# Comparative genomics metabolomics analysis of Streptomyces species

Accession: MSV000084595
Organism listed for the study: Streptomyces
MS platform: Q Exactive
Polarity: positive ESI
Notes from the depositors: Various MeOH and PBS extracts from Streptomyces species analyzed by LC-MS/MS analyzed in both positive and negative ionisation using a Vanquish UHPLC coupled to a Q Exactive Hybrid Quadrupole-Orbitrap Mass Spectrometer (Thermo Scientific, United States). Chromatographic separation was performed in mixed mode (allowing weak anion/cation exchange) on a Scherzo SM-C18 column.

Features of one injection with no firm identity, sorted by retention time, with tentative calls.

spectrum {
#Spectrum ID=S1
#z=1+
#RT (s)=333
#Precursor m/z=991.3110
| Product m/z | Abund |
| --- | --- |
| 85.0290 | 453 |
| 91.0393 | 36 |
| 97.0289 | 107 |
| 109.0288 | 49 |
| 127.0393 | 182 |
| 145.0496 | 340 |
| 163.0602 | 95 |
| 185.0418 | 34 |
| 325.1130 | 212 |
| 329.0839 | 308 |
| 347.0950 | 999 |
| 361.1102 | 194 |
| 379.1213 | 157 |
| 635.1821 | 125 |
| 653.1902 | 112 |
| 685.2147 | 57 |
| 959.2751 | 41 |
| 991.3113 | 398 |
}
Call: Low-mass fragments fit 127.0393 C6H7O3+, 97.0289 C5H5O2+, 85.0290 C4H5O2+.

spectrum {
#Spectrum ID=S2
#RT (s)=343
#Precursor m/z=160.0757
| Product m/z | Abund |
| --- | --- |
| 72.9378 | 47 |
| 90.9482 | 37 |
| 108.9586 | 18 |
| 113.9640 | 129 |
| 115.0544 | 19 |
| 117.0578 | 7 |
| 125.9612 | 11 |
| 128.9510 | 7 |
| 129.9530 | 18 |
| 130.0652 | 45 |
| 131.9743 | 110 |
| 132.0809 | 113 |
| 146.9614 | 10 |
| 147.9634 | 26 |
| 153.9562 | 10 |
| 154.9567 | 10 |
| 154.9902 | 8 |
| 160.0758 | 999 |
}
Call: C10H10NO+; most likely C10H9NO as [M+H]+. No structure assigned.

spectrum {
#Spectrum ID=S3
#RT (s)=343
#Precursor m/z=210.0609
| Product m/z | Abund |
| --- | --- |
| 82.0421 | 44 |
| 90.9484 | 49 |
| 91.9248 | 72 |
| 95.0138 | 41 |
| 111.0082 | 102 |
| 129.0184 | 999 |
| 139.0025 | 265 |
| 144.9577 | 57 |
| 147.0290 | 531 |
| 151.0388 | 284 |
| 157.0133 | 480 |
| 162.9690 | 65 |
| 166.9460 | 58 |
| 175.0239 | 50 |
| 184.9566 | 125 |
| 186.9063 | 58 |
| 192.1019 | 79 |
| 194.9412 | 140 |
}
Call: Likely Citric acid, O=C(O)CC(O)(CC(=O)O)C(=O)O (C6H8O7, [M+NH4]+).
Assigned peaks: 95.0138 C5H3O2+; 111.0082 C5H3O3+ (loss of CH9NO4); 129.0184 C5H5O4+ (loss of CH7NO3); 147.0290 C5H7O5+ (loss of CH5NO2); 157.0133 C6H5O5+ (loss of 2 H2O + NH3); 175.0239 C6H7O6+ (loss of H2O + NH3)
Possible structures for C6H8O7 [M+NH4]+ (probability): Citric acid, O=C(O)CC(O)(CC(=O)O)C(=O)O (0.89); something else (0.11)

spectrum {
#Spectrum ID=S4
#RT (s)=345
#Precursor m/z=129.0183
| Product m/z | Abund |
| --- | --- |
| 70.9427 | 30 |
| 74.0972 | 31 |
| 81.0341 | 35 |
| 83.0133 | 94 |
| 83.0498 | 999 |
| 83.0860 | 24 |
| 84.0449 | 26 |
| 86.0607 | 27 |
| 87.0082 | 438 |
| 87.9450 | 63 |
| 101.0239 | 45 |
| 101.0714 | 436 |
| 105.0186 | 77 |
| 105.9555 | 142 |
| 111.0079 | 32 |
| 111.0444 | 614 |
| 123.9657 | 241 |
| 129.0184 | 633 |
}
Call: Composition C5H5O4+; not identified further. This scan alone may not settle the call.

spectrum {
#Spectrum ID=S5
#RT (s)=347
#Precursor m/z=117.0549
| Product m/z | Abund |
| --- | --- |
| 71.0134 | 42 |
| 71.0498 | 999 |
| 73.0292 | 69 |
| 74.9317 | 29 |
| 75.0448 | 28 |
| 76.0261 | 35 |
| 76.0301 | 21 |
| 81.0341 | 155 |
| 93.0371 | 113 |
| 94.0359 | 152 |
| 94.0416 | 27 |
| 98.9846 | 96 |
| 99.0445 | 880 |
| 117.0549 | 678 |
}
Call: C5H9O3+; most likely C5H8O3 as [M+H]+. No structure assigned.
Assigned peaks: 71.0134 C3H3O2+ (loss of C2H6O); 71.0498 C4H7O+ (loss of CH2O2); 73.0292 C3H5O2+ (loss of C2H4O); 81.0341 C5H5O+ (loss of 2 H2O); 99.0445 C5H7O2+ (loss of H2O); 117.0549 C5H9O3+ precursor

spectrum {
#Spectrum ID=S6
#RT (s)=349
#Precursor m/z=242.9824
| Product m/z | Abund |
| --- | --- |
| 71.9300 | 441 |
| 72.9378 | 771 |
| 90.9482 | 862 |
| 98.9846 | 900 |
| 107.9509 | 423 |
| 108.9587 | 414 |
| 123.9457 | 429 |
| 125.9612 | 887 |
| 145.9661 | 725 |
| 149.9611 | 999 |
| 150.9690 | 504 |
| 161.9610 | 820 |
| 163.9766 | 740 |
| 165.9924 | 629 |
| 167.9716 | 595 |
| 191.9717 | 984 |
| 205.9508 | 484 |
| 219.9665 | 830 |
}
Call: Likely inorganic or metal-containing ion.

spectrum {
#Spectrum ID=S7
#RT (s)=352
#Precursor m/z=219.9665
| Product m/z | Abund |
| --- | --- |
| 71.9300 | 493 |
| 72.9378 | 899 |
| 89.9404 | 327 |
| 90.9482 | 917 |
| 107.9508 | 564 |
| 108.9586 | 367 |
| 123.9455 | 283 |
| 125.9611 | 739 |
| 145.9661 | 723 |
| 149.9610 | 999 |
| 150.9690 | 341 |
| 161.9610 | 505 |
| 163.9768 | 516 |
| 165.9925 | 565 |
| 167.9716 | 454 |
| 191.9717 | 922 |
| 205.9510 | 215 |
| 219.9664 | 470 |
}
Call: Likely inorganic or metal-containing ion.

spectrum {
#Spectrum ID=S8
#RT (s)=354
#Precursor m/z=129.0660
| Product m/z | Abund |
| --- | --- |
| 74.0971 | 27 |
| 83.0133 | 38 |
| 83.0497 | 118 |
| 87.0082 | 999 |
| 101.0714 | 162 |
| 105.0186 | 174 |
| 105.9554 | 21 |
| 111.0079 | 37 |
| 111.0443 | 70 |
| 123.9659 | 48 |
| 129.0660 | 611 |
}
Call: Composition C5H9N2O2+; not identified further. This scan alone may not settle the call.

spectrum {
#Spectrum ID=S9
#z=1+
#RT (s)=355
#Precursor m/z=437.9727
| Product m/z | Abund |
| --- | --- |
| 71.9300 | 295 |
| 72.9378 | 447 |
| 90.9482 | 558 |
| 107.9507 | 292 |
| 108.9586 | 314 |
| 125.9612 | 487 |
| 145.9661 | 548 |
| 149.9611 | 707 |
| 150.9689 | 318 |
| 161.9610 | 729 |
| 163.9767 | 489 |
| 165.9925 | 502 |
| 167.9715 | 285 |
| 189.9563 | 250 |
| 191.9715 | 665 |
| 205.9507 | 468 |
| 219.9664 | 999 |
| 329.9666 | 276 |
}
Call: Likely inorganic or metal-containing ion.

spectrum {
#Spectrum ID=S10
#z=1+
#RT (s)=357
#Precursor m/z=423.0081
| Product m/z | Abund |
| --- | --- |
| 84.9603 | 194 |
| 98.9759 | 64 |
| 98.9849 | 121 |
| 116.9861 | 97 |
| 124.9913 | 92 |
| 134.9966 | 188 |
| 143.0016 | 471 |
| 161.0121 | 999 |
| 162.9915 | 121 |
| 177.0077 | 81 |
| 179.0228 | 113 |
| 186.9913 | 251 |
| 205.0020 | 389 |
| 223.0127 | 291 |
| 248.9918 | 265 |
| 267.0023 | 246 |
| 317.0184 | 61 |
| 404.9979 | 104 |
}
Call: Likely metal adduct ion.

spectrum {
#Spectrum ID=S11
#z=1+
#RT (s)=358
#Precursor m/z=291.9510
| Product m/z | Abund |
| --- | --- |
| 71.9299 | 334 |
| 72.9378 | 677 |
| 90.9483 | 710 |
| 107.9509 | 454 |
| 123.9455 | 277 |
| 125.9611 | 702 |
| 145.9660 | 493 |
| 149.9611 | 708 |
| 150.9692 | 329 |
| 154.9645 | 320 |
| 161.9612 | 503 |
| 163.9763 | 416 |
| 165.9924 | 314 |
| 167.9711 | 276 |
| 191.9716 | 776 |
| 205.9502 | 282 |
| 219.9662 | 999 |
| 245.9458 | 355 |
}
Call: Likely inorganic or metal-containing ion.

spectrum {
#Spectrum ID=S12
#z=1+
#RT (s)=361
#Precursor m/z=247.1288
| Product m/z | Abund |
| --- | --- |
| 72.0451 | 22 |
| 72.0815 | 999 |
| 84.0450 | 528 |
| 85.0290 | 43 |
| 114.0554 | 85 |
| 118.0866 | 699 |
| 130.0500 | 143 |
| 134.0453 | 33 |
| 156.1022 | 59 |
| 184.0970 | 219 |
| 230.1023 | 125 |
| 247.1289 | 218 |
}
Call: [M+H]+ of C10H18N2O5; a weak lead is gamma-glutamylvaline, CC(C)C(NC(=O)CCC(N)C(=O)O)C(=O)O or something close to it.
Assigned peaks: 72.0815 C4H10N+; 84.0450 C4H6NO+; 85.0290 C4H5O2+; 114.0554 C5H8NO2+; 118.0866 C5H12NO2+; 130.0500 C5H8NO3+; 156.1022 C8H14NO2+ (loss of C2H5NO3); 184.0970 C9H14NO3+ (loss of CH5NO2); 230.1023 C10H16NO5+ (loss of NH3); 247.1289 C10H19N2O5+ precursor
Possible structures for C10H18N2O5 [M+H]+ (probability): gamma-glutamylvaline, CC(C)C(NC(=O)CCC(N)C(=O)O)C(=O)O (0.41); 2-amino-5-[[(1S)-1-carboxybutyl]amino]-5-oxopentanoic acid, CCCC(NC(=O)CCC(N)C(=O)O)C(=O)O (0.04); something else (0.55)

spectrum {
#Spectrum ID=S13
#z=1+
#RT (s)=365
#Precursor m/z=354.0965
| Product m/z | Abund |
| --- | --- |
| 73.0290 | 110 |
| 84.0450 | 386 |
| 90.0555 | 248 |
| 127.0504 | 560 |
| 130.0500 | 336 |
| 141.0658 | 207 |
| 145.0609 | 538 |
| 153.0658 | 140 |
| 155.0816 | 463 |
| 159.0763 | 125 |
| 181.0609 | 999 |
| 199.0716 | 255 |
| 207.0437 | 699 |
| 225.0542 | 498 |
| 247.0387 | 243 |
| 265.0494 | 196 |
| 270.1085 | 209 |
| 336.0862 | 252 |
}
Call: Neutral losses: H2O to 336.0862, C5H7NO3 to 225.0542. Ranked ion formulas (unconfirmed): C11H20N3O8S+ 0.80. The first would be C11H19N3O8S as [M+H]+. Under C11H20N3O8S+: assigned ions: 336.0862 C11H18N3O7S+, 270.1085 C11H16N3O5+, 265.0494 C8H13N2O6S+, 247.0387 C8H11N2O5S+, 225.0542 C6H13N2O5S+, 207.0437 C6H11N2O4S+, 199.0716 C8H11N2O4+, 181.0609 C8H9N2O3+, 159.0763 C6H11N2O3+, 155.0816 C7H11N2O2+, 153.0658 C7H9N2O2+, 145.0609 C5H9N2O3+, 141.0658 C6H9N2O2+, 130.0500 C5H8NO3+, 127.0504 C5H7N2O2+, 90.0555 C3H8NO2+, 84.0450 C4H6NO+, 73.0290 C3H5O2+.

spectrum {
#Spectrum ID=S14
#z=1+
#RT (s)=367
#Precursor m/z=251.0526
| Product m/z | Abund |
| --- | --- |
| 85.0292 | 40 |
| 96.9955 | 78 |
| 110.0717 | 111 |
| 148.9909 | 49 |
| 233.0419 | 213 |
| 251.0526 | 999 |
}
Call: Neutral losses: H2O to 233.0419. Low-mass fragments fit 110.0717 C5H8N3+, 85.0292 C4H5O2+. Often a marker: 110.0717 (histidine immonium); isomers are possible.

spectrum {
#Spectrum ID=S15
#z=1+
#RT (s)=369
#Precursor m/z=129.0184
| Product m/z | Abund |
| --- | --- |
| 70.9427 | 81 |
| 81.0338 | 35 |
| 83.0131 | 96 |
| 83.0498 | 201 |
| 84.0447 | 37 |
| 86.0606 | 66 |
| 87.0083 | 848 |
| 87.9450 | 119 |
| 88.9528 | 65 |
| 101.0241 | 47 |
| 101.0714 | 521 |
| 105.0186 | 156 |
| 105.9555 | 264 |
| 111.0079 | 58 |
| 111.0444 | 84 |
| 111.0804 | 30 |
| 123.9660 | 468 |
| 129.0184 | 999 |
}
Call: Composition C5H5O4+; not identified further. Possibly formed in the source.

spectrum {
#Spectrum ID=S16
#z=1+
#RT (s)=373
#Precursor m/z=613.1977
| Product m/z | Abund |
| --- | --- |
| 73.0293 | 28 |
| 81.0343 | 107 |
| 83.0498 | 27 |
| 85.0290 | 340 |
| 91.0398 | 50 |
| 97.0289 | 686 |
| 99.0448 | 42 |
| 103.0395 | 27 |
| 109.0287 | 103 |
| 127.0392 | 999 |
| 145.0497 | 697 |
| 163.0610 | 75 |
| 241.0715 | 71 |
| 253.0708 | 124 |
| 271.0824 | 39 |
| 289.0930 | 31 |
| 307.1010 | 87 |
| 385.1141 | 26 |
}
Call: Ion formula probably C24H37O18+.
Assigned peaks: 81.0343 C5H5O+; 85.0290 C4H5O2+; 91.0398 C3H7O3+; 97.0289 C5H5O2+; 99.0448 C5H7O2+; 109.0287 C6H5O2+; 127.0392 C6H7O3+; 145.0497 C6H9O4+; 163.0610 C6H11O5+; 241.0715 C11H13O6+; 253.0708 C12H13O6+

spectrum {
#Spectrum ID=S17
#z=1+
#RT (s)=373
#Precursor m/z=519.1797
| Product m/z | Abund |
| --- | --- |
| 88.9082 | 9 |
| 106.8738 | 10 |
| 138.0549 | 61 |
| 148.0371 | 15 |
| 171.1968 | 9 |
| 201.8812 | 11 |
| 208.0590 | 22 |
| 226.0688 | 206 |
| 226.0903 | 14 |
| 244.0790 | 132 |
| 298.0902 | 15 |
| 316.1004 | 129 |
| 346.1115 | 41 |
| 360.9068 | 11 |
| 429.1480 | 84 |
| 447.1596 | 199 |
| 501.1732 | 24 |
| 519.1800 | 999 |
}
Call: Likely (NAG)(NAM)-None, CC(=O)NC1C(OC2C(CO)OC(O)C(NC(C)=O)C2OC(C)C(=O)O)OC(CO)C(O)C1O (C19H32N2O13, [M+Na]+).
Assigned peaks: 138.0549 C7H8NO2+; 148.0371 C6H7NNaO2+; 208.0590 C8H11NNaO4+; 226.0688 C8H13NNaO5+; 244.0790 C8H15NNaO6+; 298.0902 C11H17NNaO7+; 316.1004 C11H19NNaO8+; 346.1115 C12H21NNaO9+; 447.1596 C16H28N2NaO11+ (loss of C3H4O2); 519.1800 C19H32N2NaO13+ precursor
Possible structures for C19H32N2O13 [M+Na]+ (probability): (NAG)(NAM)-None, CC(=O)NC1C(OC2C(CO)OC(O)C(NC(C)=O)C2OC(C)C(=O)O)OC(CO)C(O)C1O (0.74); CC(=O)NC(C=O)C(OC(C)C(=O)O)C(OC1OC(CO)C(O)C(O)C1NC(C)=O)C(O)CO (0.10); beta-MurNAc-(1->4)-GlcpNAc, CC(=O)NC1C(O)OC(CO)C(OC2OC(CO)C(O)C(OC(C)C(=O)O)C2NC(C)=O)C1O (0.03); something else (0.13)

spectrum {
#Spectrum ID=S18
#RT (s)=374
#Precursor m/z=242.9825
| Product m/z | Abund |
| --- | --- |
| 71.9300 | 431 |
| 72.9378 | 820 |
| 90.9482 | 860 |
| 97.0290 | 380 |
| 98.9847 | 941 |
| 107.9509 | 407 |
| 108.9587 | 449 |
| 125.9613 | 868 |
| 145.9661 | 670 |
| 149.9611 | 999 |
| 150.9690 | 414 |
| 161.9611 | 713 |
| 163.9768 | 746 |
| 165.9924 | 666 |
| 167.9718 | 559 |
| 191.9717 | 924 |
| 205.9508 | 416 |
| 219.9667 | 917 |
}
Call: Likely inorganic or metal-containing ion.

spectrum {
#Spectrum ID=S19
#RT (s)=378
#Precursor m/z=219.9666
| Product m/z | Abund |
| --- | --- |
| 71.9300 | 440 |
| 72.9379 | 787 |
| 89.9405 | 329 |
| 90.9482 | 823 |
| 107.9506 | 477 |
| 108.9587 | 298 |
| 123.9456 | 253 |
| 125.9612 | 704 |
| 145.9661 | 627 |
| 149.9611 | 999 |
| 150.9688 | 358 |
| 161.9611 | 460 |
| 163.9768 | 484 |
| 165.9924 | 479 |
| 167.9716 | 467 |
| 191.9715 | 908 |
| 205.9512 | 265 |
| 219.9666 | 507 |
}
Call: Likely inorganic or metal-containing ion.

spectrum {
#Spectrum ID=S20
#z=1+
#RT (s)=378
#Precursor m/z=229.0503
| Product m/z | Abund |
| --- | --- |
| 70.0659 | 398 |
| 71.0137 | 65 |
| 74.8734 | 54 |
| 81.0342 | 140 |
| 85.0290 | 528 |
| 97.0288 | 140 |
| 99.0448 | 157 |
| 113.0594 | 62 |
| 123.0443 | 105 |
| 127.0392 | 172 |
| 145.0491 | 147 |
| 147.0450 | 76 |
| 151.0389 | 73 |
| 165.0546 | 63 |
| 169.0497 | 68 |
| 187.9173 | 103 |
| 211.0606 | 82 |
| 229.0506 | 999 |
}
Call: Low-mass fragments fit 123.0443 C7H7O2+, 97.0288 C5H5O2+, 81.0342 C5H5O+.

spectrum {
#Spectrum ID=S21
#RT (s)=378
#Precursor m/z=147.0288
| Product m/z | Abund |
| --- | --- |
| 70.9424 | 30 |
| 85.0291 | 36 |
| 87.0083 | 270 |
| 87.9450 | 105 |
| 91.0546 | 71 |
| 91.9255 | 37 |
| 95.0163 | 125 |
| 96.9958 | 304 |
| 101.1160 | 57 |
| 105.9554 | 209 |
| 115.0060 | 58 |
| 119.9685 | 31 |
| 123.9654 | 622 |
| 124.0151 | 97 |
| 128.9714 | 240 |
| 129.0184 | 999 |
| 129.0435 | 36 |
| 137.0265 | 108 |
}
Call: C5H7O5+; most likely C5H6O5 as [M+H]+. No structure assigned.

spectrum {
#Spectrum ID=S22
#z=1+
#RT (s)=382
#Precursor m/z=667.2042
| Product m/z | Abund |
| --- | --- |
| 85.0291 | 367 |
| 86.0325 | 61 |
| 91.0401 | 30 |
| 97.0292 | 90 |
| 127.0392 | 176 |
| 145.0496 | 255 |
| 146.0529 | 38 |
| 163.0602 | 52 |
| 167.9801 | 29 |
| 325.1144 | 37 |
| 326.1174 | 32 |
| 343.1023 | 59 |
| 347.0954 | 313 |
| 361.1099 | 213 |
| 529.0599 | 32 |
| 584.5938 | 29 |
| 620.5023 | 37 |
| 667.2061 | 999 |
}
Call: Low-mass fragments fit 127.0392 C6H7O3+, 97.0292 C5H5O2+, 85.0291 C4H5O2+.

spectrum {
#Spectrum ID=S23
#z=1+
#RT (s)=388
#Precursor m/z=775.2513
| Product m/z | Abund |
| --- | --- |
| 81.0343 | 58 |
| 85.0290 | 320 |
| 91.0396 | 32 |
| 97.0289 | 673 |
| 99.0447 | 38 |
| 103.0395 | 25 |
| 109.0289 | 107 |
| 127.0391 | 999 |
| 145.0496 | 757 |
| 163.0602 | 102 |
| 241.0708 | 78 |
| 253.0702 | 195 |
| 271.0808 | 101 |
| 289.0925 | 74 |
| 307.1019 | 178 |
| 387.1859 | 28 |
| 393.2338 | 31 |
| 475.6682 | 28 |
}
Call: Ion formula probably C30H47O23+.
Assigned peaks: 81.0343 C5H5O+; 85.0290 C4H5O2+; 97.0289 C5H5O2+; 109.0289 C6H5O2+; 127.0391 C6H7O3+; 145.0496 C6H9O4+; 163.0602 C6H11O5+; 241.0708 C11H13O6+; 289.0925 C12H17O8+
Possible structures (probability): OCC1OC(OC2C3COC2C(O)C(OC2C(O)C(CO)OC(OC4C5COC4C(O)C(O)O5)C2O)O3)C(O)C(OC2OC3COC(C3O)C2O)C1O as [M+H]+ (0.18); OCC1OC(OC2C3COC2C(O)C(OC2C(O)C(CO)OC(OC4C5COC4C(O)C(OC4C(O)C(O)OC(CO)C4O)O5)C2O)O3)C(O)C(O)C1O as [M+H-H2O]+ (0.05); something else (0.77)

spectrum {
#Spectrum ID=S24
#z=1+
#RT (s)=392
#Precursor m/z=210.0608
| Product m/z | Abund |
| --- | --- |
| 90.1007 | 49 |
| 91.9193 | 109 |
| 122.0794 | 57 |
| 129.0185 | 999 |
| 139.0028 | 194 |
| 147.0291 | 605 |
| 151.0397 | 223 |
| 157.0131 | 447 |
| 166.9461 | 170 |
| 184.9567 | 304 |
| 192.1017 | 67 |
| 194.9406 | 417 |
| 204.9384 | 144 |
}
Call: Tentatively Citric acid, O=C(O)CC(O)(CC(=O)O)C(=O)O (C6H8O7, [M+NH4]+). The call may need more than this one scan.
Assigned peaks: 129.0185 C5H5O4+ (loss of CH7NO3); 147.0291 C5H7O5+ (loss of CH5NO2); 157.0131 C6H5O5+ (loss of 2 H2O + NH3)
Possible structures for C6H8O7 [M+NH4]+ (probability): Citric acid, O=C(O)CC(O)(CC(=O)O)C(=O)O (0.65); something else (0.35)

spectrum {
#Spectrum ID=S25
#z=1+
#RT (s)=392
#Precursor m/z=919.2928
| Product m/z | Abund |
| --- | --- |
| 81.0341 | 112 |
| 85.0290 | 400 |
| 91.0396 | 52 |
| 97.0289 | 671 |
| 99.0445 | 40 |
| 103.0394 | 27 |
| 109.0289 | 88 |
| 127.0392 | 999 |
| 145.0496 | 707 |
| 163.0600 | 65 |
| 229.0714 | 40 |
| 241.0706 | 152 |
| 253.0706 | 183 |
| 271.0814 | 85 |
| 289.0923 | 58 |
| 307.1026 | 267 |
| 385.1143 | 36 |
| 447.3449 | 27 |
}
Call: Ion formula probably C36H55O27+.
Assigned peaks: 81.0341 C5H5O+; 85.0290 C4H5O2+; 91.0396 C3H7O3+; 97.0289 C5H5O2+; 109.0289 C6H5O2+; 127.0392 C6H7O3+; 145.0496 C6H9O4+; 163.0600 C6H11O5+; 241.0706 C11H13O6+; 253.0706 C12H13O6+; 271.0814 C12H15O7+; 289.0923 C12H17O8+; 307.1026 C12H19O9+
